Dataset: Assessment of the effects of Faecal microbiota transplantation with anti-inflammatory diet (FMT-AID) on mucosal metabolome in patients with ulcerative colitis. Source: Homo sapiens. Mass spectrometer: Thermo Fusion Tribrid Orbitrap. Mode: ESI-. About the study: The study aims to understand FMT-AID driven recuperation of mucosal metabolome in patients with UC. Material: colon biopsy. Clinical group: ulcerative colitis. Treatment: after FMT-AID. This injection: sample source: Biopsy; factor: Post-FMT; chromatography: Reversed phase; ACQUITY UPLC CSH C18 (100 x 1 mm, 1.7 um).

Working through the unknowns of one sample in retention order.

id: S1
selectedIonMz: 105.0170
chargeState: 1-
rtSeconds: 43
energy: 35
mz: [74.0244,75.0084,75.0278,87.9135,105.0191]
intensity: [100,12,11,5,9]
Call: Best ion formula, uncertain: C3H5O4-. Much of the strong signal is not assigned to this ion.

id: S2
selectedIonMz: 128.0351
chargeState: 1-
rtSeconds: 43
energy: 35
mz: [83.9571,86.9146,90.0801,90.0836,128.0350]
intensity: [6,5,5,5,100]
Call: Best ion formula, uncertain: C5H6NO3-. Another ion of the same compound would help confirm this.

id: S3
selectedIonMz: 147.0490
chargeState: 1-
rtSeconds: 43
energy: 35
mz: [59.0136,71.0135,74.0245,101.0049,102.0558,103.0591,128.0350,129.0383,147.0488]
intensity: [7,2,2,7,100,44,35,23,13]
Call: Best ion formula, uncertain: C5H8NO4-. The selected precursor is its M+1 isotope peak. (p = 0.54)

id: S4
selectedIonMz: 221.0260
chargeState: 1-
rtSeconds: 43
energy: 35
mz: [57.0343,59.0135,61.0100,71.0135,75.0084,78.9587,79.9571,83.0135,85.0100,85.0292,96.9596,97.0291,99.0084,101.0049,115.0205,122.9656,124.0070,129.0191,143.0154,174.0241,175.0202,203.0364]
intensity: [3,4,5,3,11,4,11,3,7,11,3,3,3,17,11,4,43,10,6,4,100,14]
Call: Neutral losses: CH2O2 to 175.0202. Formula: undetermined. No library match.

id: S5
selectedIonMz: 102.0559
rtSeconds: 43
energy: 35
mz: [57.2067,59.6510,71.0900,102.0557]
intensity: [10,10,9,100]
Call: Ion formula C4H8NO2-; adduct and structure open. Possibly formed in the source.

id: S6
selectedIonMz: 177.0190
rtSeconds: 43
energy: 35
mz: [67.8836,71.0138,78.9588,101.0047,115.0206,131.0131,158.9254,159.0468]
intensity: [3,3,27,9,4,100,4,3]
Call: Neutral losses: CH2O2 to 131.0131. Candidate ion formulas, none certain: C9H5O4- (43% of fragment height). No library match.

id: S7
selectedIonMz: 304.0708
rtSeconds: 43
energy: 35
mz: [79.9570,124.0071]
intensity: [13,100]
ion: [null,"C2H6NO3S-"]
Call: Best ion formula, uncertain: C8H18NO9S-. Another ion of the same compound would help confirm this. (p = 0.90)

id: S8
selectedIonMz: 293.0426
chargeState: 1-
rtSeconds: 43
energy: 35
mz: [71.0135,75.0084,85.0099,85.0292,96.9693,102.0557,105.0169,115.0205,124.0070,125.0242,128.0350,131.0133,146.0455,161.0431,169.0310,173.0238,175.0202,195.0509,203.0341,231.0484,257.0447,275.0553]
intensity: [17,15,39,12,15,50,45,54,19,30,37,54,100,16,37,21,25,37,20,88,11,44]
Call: Formula: undetermined. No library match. The spectrum may be mixed.

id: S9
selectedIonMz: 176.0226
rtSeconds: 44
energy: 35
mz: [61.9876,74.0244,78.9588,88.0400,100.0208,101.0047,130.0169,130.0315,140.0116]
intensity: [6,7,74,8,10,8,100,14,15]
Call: Neutral losses: CH2O2 to 130.0169. Candidate ion formulas, none certain: C4H7N3O3P- (60% of fragment height). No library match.

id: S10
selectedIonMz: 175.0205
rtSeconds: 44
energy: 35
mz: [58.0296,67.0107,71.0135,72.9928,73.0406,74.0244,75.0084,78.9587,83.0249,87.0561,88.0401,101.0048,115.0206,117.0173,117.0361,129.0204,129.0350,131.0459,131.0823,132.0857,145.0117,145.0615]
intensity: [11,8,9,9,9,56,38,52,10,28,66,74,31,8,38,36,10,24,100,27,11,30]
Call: Formula: undetermined. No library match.

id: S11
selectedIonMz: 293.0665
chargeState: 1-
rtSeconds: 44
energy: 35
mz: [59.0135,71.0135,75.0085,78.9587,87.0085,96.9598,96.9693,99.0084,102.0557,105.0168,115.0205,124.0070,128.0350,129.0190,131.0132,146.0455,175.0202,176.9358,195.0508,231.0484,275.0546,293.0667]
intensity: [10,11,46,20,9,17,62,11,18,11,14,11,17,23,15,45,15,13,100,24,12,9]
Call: Best ion formula, uncertain: C14H13O7-. This spectrum alone may not be enough to confirm it. Much of the strong signal is not assigned to this ion.

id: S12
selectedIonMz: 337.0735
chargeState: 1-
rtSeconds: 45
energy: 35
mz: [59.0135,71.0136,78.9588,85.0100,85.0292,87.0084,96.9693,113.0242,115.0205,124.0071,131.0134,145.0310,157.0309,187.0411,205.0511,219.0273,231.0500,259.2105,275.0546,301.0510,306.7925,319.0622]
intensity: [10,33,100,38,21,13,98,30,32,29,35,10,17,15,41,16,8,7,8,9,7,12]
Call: Neutral losses: H2O to 319.0622. Formula: undetermined. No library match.

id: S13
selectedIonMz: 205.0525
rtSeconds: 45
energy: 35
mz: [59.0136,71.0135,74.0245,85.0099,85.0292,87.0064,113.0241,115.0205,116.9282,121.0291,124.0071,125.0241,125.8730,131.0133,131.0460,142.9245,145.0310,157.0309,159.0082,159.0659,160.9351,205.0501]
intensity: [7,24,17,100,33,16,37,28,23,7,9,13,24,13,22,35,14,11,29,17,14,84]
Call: Best ion formula, uncertain: C11H9O4-. Much of the strong signal is not assigned to this ion. The spectrum may be mixed.

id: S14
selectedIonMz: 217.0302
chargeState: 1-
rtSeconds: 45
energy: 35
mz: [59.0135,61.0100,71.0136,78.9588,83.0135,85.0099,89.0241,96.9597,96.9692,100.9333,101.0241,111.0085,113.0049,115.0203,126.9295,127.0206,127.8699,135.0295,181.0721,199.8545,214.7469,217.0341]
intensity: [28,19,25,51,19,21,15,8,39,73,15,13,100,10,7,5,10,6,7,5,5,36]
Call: Formula: undetermined. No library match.

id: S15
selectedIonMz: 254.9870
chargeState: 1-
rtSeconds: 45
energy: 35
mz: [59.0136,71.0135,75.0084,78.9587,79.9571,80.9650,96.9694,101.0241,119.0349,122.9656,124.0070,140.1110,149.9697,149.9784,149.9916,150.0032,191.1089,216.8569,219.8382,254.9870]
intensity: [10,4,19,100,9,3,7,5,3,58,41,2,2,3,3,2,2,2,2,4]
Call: Likely inorganic or metal-containing ion. (p = 0.80)

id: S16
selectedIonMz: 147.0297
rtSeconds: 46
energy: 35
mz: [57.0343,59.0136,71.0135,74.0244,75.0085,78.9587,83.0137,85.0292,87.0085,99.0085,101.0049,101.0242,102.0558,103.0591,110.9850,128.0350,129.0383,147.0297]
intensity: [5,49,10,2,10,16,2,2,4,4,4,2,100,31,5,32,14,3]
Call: Ion formula C5H7O5-; adduct and structure open. Much of the strong signal is not assigned to this ion.

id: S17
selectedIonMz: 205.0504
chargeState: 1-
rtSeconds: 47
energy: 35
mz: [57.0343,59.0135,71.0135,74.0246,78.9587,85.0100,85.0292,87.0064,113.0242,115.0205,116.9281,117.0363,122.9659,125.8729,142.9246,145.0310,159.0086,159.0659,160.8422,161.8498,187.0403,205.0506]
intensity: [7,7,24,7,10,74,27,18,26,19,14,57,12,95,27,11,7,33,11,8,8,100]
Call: Best ion formula, uncertain: C11H9O4-. A better scan would help confirm this. Much of the strong signal is not assigned to this ion.

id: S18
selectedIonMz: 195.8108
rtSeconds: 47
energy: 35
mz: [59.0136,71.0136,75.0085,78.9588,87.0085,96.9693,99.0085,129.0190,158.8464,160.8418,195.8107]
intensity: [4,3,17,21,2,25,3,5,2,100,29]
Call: Likely inorganic or metal-containing ion. (p = 0.80)

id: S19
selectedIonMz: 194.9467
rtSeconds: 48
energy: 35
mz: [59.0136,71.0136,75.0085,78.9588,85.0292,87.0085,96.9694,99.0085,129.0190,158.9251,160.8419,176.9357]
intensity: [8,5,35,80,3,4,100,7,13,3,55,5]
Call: Probably not a sample metabolite as such: salt cluster ion, C2H5O6PK-. (p = 0.97) The spectrum may be mixed.

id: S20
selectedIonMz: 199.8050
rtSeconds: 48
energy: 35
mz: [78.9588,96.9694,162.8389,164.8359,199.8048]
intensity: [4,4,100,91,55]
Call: Likely inorganic or metal-containing ion. A better scan would help confirm this. (p = 0.78)

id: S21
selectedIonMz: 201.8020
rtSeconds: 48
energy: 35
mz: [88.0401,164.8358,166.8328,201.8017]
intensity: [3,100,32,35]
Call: Likely inorganic or metal-containing ion. (p = 0.80)

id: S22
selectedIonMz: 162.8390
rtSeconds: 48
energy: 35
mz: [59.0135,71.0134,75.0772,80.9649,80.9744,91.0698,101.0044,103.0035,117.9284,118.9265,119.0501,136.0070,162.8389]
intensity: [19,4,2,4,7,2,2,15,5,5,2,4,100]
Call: Formula: undetermined. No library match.
